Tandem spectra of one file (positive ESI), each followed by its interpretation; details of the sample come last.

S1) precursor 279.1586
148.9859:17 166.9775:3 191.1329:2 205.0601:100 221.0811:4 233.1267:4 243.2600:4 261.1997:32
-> Ion formula C16H23O4+; adduct and structure open. A better scan would help confirm this. Much of the strong signal is not assigned to this ion. Retention 8.5 min.

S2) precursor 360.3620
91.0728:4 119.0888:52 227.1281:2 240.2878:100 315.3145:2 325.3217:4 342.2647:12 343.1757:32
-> Best ion formula, uncertain: C25H46N+. A better scan would help confirm this. Much of the strong signal is not assigned to this ion. Retention 8.5 min.

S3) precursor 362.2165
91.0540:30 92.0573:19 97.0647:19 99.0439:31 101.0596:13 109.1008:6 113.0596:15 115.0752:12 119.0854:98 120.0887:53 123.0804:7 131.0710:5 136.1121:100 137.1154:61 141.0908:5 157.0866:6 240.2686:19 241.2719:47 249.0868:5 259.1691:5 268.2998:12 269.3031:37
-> Best ion formula, uncertain: C17H32NO7+. This spectrum alone may not be enough to confirm it. Estimated probability 0.64. Retention 8.6 min.

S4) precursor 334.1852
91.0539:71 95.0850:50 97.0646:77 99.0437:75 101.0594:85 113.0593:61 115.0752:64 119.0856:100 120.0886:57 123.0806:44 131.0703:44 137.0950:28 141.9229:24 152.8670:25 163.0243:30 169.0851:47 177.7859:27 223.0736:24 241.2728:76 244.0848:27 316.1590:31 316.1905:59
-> Best ion formula, uncertain: C15H28NO7+. This spectrum alone may not be enough to confirm it. Estimated probability 0.80. Retention 8.6 min.

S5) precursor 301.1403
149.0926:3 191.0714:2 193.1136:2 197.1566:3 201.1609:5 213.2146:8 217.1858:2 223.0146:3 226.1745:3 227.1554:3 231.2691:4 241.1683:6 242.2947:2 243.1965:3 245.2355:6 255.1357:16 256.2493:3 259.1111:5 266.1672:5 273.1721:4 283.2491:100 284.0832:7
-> Ion formula C16H22NaO4+; adduct and structure open. This ion alone may not settle the call. Much of the strong signal is not assigned to this ion. Retention 8.6 min.

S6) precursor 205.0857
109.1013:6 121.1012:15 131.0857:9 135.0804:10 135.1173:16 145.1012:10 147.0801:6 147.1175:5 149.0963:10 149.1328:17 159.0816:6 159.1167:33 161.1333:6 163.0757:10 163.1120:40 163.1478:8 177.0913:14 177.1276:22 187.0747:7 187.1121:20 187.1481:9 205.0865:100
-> Best ion formula, uncertain: C12H13O3+. A better scan would help confirm this. Retention 8.6 min.

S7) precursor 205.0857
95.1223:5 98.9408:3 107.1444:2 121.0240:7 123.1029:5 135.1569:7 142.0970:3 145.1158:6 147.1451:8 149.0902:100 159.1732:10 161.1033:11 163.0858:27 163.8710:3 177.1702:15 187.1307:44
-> Best ion formula, uncertain: C12H13O3+. A better scan would help confirm this. Much of the strong signal is not assigned to this ion. Retention 8.6 min.

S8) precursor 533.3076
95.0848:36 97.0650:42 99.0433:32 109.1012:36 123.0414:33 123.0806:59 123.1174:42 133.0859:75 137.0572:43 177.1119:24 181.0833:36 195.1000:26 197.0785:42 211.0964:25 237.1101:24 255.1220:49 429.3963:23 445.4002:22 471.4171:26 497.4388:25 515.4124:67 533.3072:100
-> Fragments with one fitting formula: 133.0859 C6H13O3+, 123.1174 C9H15+, 123.0806 C8H11O+, 97.0650 C6H9O+, 95.0848 C7H11+. Commonly read as 133.0859 (polyethylene glycol unit), though other structures fit. Retention 8.6 min.

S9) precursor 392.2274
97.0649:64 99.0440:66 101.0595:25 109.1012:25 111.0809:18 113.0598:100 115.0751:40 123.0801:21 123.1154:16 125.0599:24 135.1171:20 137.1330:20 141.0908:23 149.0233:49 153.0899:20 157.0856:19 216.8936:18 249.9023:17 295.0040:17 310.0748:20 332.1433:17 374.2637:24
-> Best ion formula, uncertain: C18H34NO8+. A better scan would help confirm this. Estimated probability 0.65. Retention 8.7 min.

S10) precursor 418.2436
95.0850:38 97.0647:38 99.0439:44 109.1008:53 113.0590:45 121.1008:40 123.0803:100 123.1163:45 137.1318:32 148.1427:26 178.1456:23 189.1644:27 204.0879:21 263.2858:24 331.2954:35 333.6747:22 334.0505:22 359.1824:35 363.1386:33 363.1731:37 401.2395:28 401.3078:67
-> Best ion formula, uncertain: C20H36NO8+. A better scan would help confirm this. Estimated probability 0.74. Retention 8.7 min.

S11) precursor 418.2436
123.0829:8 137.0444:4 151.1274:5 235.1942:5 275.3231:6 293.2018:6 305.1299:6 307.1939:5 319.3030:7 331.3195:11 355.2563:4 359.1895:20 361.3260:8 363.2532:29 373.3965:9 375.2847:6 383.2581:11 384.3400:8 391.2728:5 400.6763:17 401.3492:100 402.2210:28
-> Best ion formula, uncertain: C20H36NO8+. A better scan would help confirm this. Much of the strong signal is not assigned to this ion. Retention 8.7 min.

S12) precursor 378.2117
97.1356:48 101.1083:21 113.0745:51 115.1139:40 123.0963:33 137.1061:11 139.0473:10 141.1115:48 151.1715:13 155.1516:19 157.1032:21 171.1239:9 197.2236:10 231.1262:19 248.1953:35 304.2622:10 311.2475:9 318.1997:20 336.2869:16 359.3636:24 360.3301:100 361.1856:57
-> Neutral losses: NH3 to 361.1856. Fragments with one fitting formula: 171.1239 C7H15N4O+. Retention 8.7 min.

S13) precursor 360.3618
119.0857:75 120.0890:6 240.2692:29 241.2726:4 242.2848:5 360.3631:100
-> Assigned ions: 242.2848 C16H36N+, 240.2692 C16H34N+, 119.0857 C9H11+. [M]+ of C25H46N; a weak lead is (4-ethylphenyl)methyl-dimethyl-tetradecylazanium, CCCCCCCCCCCCCC[N+](C)(C)Cc1ccc(CC)cc1 or something close to it. Class: Benzene and substituted derivatives. Estimated probability 0.61. Retention 8.7 min.
Possible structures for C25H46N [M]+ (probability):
(4-ethylphenyl)methyl-dimethyl-tetradecylazanium, CCCCCCCCCCCCCC[N+](C)(C)Cc1ccc(CC)cc1 (0.61)
something else (0.39)

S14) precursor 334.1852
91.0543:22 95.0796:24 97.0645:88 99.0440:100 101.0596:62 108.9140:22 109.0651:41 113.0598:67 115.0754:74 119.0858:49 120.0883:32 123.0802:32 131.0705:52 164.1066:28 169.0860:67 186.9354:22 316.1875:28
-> Best ion formula, uncertain: C15H28NO7+. This spectrum alone may not be enough to confirm it. Estimated probability 0.80. Retention 8.8 min.

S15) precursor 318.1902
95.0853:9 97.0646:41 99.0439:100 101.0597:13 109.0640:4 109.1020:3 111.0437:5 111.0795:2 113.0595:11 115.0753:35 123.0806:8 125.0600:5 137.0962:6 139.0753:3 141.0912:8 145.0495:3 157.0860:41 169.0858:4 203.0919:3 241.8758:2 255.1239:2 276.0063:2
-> Fragment formulas: 157.0860 C8H13O3+, 115.0753 C6H11O2+, 99.0439 C5H7O2+, 97.0646 C6H9O+. C15H28NO6+; most likely C15H24O6 as [M+NH4]+. No structure assigned. Estimated probability 0.88. Retention 8.8 min.
Possible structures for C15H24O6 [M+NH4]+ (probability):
CC=COC1C(C2COC(C)(C)O2)OC2OC(C)(C)OC21 (0.11)
something else (0.89)

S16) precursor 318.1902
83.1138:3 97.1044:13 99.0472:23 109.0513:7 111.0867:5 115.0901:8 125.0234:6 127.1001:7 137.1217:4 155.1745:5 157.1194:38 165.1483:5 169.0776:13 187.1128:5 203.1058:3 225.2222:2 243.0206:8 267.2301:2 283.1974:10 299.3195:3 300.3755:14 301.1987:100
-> Ion formula C15H28NO6+; adduct and structure open. A better scan would help confirm this. Much of the strong signal is not assigned to this ion. Retention 8.8 min.

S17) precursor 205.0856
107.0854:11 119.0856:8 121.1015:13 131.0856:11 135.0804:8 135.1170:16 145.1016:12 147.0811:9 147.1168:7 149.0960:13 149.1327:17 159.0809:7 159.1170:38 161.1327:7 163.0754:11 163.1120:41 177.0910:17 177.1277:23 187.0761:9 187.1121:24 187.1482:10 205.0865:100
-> Best ion formula, uncertain: C12H13O3+. A better scan would help confirm this. Retention 8.8 min.

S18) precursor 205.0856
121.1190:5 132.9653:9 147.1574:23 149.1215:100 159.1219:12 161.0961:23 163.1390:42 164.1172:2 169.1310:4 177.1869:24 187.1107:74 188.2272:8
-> Best ion formula, uncertain: C12H13O3+. A better scan would help confirm this. Much of the strong signal is not assigned to this ion. Retention 8.8 min.

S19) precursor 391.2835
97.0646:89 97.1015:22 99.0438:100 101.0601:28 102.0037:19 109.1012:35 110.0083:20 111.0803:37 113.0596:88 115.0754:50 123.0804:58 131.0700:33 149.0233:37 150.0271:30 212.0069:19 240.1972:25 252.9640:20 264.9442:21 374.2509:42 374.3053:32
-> Assigned ions: 123.0804 C8H11O+, 113.0596 C6H9O2+, 99.0438 C5H7O2+, 97.0646 C6H9O+. C24H39O4+; most likely C24H38O4 as [M+H]+. No structure assigned. Estimated probability 0.77. Retention 8.9 min.

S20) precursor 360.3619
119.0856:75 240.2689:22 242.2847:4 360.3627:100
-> Fragments: 242.2847 C16H36N+, 240.2689 C16H34N+, 119.0856 C9H11+. [M]+ of C25H46N; a weak lead is (4-ethylphenyl)methyl-dimethyl-tetradecylazanium, CCCCCCCCCCCCCC[N+](C)(C)Cc1ccc(CC)cc1 or something close to it. Class: Benzene and substituted derivatives. Estimated probability 0.62. Retention 8.9 min.
Possible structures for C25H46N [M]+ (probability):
(4-ethylphenyl)methyl-dimethyl-tetradecylazanium, CCCCCCCCCCCCCC[N+](C)(C)Cc1ccc(CC)cc1 (0.62)
something else (0.38)

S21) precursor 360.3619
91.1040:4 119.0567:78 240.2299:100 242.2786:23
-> Ion formula C25H46N+; adduct and structure open. A better scan would help confirm this. Much of the strong signal is not assigned to this ion. Retention 8.9 min.

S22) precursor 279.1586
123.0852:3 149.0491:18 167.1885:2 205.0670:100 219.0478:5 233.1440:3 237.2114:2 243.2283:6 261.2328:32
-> Ion formula C16H23O4+; adduct and structure open. A better scan would help confirm this. Much of the strong signal is not assigned to this ion. Retention 8.9 min.

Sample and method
Species: Homo sapiens
Acquired on: LTQ Orbitrap Velos
Method: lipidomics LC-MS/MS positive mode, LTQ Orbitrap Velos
Extract: chloroform/methanol lipid phase (MPLEx)
Time: 72 h
Material: hepatocarcinoma cell line cells
Treatment: mock infection (no virus)
Dataset: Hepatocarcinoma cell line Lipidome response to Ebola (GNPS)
